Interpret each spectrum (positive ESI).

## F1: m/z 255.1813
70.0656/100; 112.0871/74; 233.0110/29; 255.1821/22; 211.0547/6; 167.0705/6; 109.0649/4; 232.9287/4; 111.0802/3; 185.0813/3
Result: Small ions: 70.0656 C4H8N+. Possible markers: 70.0656 (proline immonium). Formula candidates: C12H23N4O2+ (score 0.17, explains 60%). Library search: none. Retention time: 105 s.

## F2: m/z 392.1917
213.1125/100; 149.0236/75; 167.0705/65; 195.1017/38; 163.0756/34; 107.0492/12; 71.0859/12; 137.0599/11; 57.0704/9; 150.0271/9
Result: [M+NH4]+ of C17H26O9; a weak lead is Dihydrosyringin, COc1cc(CCCO)cc(OC)c1OC1OC(CO)C(O)C(O)C1O or something close to it. Retention time: 103 s.
Structure candidates for C17H26O9 [M+NH4]+, most likely first: Dihydrosyringin, COc1cc(CCCO)cc(OC)c1OC1OC(CO)C(O)C(O)C1O (0.62) | none of these (0.38)
Peak assignments: 57.0704 C4H9+ | 71.0859 C5H11+ | 107.0492 C7H7O+ | 137.0599 C8H9O2+ | 149.0236 C8H5O3+ | 163.0756 C10H11O2+ | 167.0705 C9H11O3+ | 195.1017 C11H15O3+ | 213.1125 C11H17O4+

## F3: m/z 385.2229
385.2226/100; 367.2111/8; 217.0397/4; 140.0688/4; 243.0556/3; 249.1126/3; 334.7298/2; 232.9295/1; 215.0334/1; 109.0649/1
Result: Neutral losses: H2O to 367.2111. Formula: undetermined. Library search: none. Retention time: 107 s.

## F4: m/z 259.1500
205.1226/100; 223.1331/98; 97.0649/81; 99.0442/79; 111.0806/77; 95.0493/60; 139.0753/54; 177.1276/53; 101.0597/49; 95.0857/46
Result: Small ions: 95.0857 C7H11+. Formula: undetermined. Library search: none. Retention time: 116 s.

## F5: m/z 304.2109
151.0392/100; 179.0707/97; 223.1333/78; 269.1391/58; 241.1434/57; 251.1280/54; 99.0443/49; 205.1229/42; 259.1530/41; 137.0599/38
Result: Tentative composition C15H30NO5+. This scan alone may not settle the call. Retention time: 126 s.
Peak assignments: 99.0443 C5H7O2+ | 137.0599 C8H9O2+ | 151.0392 C8H7O3+ | 205.1229 C13H17O2+ (loss of C2H13NO3) | 223.1333 C13H19O3+ (loss of C2H11NO2) | 241.1434 C13H21O4+ (loss of C2H9NO) | 259.1530 C13H23O5+ (loss of C2H7N)

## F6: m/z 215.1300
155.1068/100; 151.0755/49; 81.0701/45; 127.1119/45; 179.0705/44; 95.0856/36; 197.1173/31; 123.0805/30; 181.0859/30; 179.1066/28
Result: Small ions: 95.0856 C7H11+, 81.0701 C6H9+. Formula: undetermined. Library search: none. Retention time: 117 s.

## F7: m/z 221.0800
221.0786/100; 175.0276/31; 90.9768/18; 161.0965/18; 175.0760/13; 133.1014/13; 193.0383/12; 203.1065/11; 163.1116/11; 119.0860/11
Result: Tentative composition C10H14NaO4+. Another ion of the same compound would help confirm this. Retention time: 113 s.

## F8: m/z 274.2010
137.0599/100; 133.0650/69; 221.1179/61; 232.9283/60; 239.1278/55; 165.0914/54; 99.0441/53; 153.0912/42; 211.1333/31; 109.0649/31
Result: Composition C14H28NO4+; not identified further. This scan alone may not settle the call. Retention time: 119 s.
Peak assignments: 99.0441 C5H7O2+ | 109.0649 C7H9O+ | 133.0650 C9H9O+ | 137.0599 C8H9O2+ | 211.1333 C12H19O3+ (loss of C2H9NO)

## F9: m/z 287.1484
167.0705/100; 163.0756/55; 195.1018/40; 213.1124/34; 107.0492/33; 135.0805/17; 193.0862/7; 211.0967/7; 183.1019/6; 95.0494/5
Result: Ion C14H23O6+, likely [M+H]+ of C14H22O6; structure open. Retention time: 119 s.
Structure candidates for C14H22O6 [M+H]+, most likely first: COc1cc(CCCO)cc(OC)c1OC(CO)CO (0.14) | none of these (0.86)
Peak assignments: 95.0494 C6H7O+ | 107.0492 C7H7O+ | 135.0805 C9H11O+ | 167.0705 C9H11O3+ | 183.1019 C10H15O3+ | 193.0862 C11H13O3+ (loss of C3H10O3) | 195.1018 C11H15O3+ (loss of C3H8O3) | 211.0967 C11H15O4+ (loss of C3H8O2) | 213.1124 C11H17O4+ (loss of C3H6O2)

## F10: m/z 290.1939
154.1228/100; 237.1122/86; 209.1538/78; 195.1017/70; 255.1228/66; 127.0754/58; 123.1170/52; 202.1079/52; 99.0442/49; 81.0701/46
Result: Small ions: 123.1170 C9H15+, 81.0701 C6H9+. Formula: undetermined. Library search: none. Retention time: 128 s.

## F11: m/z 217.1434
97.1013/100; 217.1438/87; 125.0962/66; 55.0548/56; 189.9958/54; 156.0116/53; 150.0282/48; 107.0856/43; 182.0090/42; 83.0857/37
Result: A weak lead: MG 8:1, C11H20O4, [M+H]+. Retention time: 130 s.
Peak assignments: 55.0548 C4H7+ | 83.0857 C6H11+ | 97.1013 C7H13+ | 107.0856 C8H11+ | 217.1438 C11H21O4+ (precursor)

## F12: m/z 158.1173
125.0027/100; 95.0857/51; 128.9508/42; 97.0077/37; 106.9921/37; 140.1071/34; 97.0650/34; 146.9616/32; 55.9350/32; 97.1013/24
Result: Composition C8H16NO2+; not identified further. Some main peaks are unassigned, so the spectrum may be mixed. Retention time: 104 s.

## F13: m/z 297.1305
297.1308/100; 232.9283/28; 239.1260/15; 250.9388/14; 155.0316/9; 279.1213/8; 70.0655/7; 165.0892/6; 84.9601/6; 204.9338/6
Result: Neutral losses: H2O to 279.1213, C5H8O4 to 165.0892. Small ions: 70.0655 C4H8N+. Possible markers: 70.0655 (proline immonium). Formula: undetermined. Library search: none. Retention time: 114 s.

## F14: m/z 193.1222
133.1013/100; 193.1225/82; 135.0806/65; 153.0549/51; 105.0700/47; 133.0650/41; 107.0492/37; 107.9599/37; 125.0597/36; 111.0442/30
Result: Ion C12H17O2+, likely [M+H]+ of C12H16O2; structure open. Retention time: 128 s.
Peak assignments: 105.0700 C8H9+ (loss of C4H8O2) | 107.0492 C7H7O+ (loss of C5H10O) | 111.0442 C6H7O2+ (loss of C6H10) | 125.0597 C7H9O2+ (loss of C5H8) | 133.0650 C9H9O+ (loss of C3H8O) | 135.0806 C9H11O+ (loss of C3H6O) | 193.1225 C12H17O2+ (precursor)

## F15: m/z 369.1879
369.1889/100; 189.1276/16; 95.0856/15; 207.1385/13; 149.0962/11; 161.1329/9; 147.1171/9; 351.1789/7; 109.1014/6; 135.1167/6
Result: Neutral losses: H2O to 351.1789. Small ions: 161.1329 C12H17+, 147.1171 C11H15+, 135.1167 C10H15+, 109.1014 C8H13+, 95.0856 C7H11+. Formula candidates: C14H29N2O9+ (score 0.17, explains 95%). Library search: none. Retention time: 117 s.

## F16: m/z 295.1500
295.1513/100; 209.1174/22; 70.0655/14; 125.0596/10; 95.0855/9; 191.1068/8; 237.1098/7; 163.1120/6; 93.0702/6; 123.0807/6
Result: Small ions: 95.0855 C7H11+, 93.0702 C7H9+, 70.0655 C4H8N+. Possible markers: 70.0655 (proline immonium). Formula: undetermined. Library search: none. Retention time: 120 s.

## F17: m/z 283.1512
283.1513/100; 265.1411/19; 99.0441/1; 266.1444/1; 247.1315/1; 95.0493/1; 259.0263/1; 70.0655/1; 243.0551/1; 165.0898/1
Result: Ion C13H24NaO5+, likely [M+Na]+ of C13H24O5; structure open. Retention time: 122 s.
Peak assignments: 99.0441 C5H7O2+ | 265.1411 C13H22NaO4+ (loss of H2O) | 283.1513 C13H24NaO5+ (precursor)

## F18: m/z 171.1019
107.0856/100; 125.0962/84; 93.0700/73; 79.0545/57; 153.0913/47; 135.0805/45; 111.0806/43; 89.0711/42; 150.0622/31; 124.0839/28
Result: Ion C9H15O3+, likely [M+H]+ of C9H14O3; structure open. Retention time: 124 s.
Peak assignments: 79.0545 C6H7+ (loss of C3H8O3) | 93.0700 C7H9+ (loss of C2H6O3) | 107.0856 C8H11+ (loss of CH2O2 + H2O) | 111.0806 C7H11O+ (loss of C2H4O2) | 135.0805 C9H11O+ (loss of 2 H2O) | 153.0913 C9H13O2+ (loss of H2O)

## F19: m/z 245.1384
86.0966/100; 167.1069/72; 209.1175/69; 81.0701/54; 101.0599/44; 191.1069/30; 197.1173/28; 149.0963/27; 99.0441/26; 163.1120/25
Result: Neutral losses: 2 H2O to 209.1175, 3 H2O to 191.1069. Small ions: 86.0966 C5H12N+, 81.0701 C6H9+. Possible markers: 86.0966 (leucine or isoleucine immonium). Formula: undetermined. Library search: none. Retention time: 118 s.

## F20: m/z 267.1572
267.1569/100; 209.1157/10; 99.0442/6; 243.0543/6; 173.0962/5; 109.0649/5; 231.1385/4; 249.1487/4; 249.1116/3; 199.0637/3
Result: Tentative composition C13H24NaO4+. The call may need more than this one scan. Retention time: 124 s.
Peak assignments: 99.0442 C5H7O2+ | 109.0649 C7H9O+ | 209.1157 C10H18NaO3+ (loss of C3H6O) | 267.1569 C13H24NaO4+ (precursor)

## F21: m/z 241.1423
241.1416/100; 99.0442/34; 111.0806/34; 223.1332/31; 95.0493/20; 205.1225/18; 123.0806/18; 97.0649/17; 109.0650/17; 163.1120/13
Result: Neutral losses: 2 H2O to 205.1225. Formula candidates: C13H21O4+ (score 0.90, explains 96%). Top candidate: [M+H]+ of C13H20O4. If C13H21O4+: fragments: 223.1332 C13H19O3+, 205.1225 C13H17O2+, 163.1120 C11H15O+, 111.0806 C7H11O+, 109.0650 C7H9O+, 99.0442 C5H7O2+, 97.0649 C6H9O+, 95.0493 C6H7O+. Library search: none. Retention time: 118 s.

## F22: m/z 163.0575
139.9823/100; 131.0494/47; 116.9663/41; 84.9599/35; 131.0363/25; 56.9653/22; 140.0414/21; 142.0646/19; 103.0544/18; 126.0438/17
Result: Small ions: 103.0544 C8H7+. Formula: undetermined. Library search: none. Retention time: 124 s.

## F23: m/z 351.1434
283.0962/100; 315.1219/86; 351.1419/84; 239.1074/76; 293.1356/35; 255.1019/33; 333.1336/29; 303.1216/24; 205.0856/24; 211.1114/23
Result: Neutral losses: H2O to 333.1336, 2 H2O to 315.1219, C6H10O4 to 205.0856. Formula: undetermined. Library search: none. Retention time: 117 s.

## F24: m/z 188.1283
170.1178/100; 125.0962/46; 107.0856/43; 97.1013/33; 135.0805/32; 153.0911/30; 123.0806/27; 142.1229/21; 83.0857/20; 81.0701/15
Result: [M+H]+ of C9H17NO3; best candidate, uncertain: 9-amino-9-oxononanoic acid, NC(=O)CCCCCCCC(=O)O. Retention time: 129 s.
Structure candidates for C9H17NO3 [M+H]+, most likely first: 9-amino-9-oxononanoic acid, NC(=O)CCCCCCCC(=O)O (0.50) | 8-amino-7-oxononanoic acid, CC(N)C(=O)CCCCCC(=O)O (0.07) | 8-amino-2-methyl-8-oxooctanoic acid, CC(CCCCCC(N)=O)C(=O)O (0.05) | none of these (0.38)
Peak assignments: 81.0701 C6H9+ | 83.0857 C6H11+ | 97.1013 C7H13+ (loss of C2H5NO3) | 107.0856 C8H11+ (loss of CH7NO3) | 135.0805 C9H11O+ (loss of 2 H2O + NH3) | 142.1229 C8H16NO+ (loss of CH2O2) | 153.0911 C9H13O2+ (loss of H2O + NH3) | 170.1178 C9H16NO2+ (loss of H2O)

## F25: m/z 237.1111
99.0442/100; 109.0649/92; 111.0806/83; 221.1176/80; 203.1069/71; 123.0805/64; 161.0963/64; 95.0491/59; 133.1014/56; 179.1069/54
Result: Composition C13H17O4+; not identified further. This scan alone may not settle the call. Retention time: 122 s.
Peak assignments: 95.0491 C6H7O+ | 99.0442 C5H7O2+ | 109.0649 C7H9O+ | 111.0806 C7H11O+ | 161.0963 C11H13O+ (loss of C2H4O3) | 179.1069 C11H15O2+ (loss of C2H2O2)

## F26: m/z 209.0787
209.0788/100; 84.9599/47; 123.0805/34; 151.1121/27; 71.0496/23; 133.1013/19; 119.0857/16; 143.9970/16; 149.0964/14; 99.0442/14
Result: Tentative composition C9H14NaO4+. Retention time: 123 s.
Peak assignments: 71.0496 C4H7O+ | 99.0442 C5H7O2+ | 209.0788 C9H14NaO4+ (precursor)

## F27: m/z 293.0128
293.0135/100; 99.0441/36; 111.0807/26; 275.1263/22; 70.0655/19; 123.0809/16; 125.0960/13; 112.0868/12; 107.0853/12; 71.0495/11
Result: Composition C9H10N4NaO2S2+; not identified further. Another ion of the same compound would help confirm this. Retention time: 126 s.

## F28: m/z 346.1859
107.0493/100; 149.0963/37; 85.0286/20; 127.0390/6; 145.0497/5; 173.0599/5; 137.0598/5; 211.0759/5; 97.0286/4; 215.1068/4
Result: [M+NH4]+ of C16H24O7; a weak lead is Rhododendrin, CC(CCc1ccc(O)cc1)OC1OC(CO)C(O)C(O)C1O or something close to it. Retention time: 128 s.
Structure candidates for C16H24O7 [M+NH4]+, most likely first: Rhododendrin, CC(CCc1ccc(O)cc1)OC1OC(CO)C(O)C(O)C1O (0.69) | CC(O)CCc1ccc(OC2OC(CO)C(O)C(O)C2O)cc1 (0.06) | none of these (0.25)
Peak assignments: 85.0286 C4H5O2+ | 97.0286 C5H5O2+ | 107.0493 C7H7O+ | 127.0390 C6H7O3+ | 137.0598 C8H9O2+ | 145.0497 C6H9O4+ | 149.0963 C10H13O+ | 173.0599 C11H9O2+

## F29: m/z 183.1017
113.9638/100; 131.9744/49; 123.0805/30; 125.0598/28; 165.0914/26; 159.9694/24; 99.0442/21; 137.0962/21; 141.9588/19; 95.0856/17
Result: Composition C10H15O3+; not identified further. This scan alone may not settle the call. Retention time: 122 s.
Peak assignments: 95.0856 C7H11+ (loss of C3H4O3) | 99.0442 C5H7O2+ (loss of C5H8O) | 125.0598 C7H9O2+ (loss of C3H6O) | 137.0962 C9H13O+ (loss of CH2O2) | 165.0914 C10H13O2+ (loss of H2O)

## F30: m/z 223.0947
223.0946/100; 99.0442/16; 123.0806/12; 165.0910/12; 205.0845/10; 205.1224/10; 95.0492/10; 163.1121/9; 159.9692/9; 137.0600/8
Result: Ion C10H16NaO4+, likely [M+Na]+ of C10H16O4; structure open. Retention time: 107 s.
Peak assignments: 95.0492 C6H7O+ | 99.0442 C5H7O2+ | 137.0600 C8H9O2+ (loss of C2H7NaO2) | 165.0910 C10H13O2+ (loss of H3NaO2) | 205.0845 C10H14NaO3+ (loss of H2O) | 223.0946 C10H16NaO4+ (precursor)

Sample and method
Species: Homo sapiens
Acquired on: Q Exactive
This injection: method: C18 positive ESI, Q Exactive; clinical group: healthy; extract: ethanol-water (9:1); material: nasal cavity
Title: Amerindians UrbanizationGradient
